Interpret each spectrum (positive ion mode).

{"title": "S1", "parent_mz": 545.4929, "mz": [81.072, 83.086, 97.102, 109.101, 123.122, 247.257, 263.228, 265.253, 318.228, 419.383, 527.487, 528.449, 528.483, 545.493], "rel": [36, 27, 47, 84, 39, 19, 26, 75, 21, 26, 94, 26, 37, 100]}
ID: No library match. No confident formula. Fragments with one fitting formula: 109.101 C8H13+, 83.086 C6H11+. Observed at 8.6 min.

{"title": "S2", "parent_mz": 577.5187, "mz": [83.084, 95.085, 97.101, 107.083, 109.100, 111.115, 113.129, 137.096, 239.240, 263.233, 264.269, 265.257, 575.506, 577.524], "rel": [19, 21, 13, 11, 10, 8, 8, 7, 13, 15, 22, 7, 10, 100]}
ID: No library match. No confident formula. Fragments with one fitting formula: 97.101 C7H13+, 95.085 C7H11+. Observed at 8.6 min.

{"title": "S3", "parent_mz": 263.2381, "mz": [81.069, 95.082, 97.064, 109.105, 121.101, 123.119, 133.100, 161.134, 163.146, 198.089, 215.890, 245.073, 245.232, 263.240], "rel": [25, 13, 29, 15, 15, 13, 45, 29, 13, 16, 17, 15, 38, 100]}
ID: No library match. No confident formula. Fragments with one fitting formula: 121.101 C9H13+. Observed at 8.8 min.

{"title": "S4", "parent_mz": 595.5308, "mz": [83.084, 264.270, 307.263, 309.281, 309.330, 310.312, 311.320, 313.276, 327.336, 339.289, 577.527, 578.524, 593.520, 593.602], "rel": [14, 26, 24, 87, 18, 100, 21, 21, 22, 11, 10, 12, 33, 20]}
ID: Ion formula probably C37H71O5+. Observed at 9.2 min.

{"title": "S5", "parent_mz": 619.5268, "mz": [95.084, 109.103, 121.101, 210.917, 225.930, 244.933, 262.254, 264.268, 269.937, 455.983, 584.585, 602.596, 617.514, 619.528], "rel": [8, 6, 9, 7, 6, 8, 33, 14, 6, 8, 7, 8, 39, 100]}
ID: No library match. No confident formula. Fragments with one fitting formula: 121.101 C9H13+. Observed at 9.3 min.

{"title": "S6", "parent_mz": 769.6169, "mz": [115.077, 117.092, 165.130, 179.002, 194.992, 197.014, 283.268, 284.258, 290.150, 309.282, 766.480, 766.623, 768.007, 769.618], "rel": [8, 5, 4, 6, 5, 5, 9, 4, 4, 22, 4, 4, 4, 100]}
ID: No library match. No confident formula. Observed at 9.3 min.

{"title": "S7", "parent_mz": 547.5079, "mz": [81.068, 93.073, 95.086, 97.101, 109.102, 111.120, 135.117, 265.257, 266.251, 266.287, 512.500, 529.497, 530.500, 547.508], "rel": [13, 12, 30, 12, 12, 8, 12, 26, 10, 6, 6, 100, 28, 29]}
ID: Ion formula probably C36H67O3+. This scan alone may not settle the call. (p = 0.87). Observed at 9.7 min.
Peak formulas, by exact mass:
- 95.086 C7H11+
- 97.101 C7H13+
- 109.102 C8H13+
- 135.117 C10H15+
- 529.497 C36H65O2+ loss of H2O
- 547.508 C36H67O3+ precursor

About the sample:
Organism or sample type: Homo sapiens
MS platform: maXis
Recent antibiotic use: <6 months
Extract: ethanol extraction
Material: stool
Title: CMI - UVA Fecal Metabolomics 10.11.2018
Accession: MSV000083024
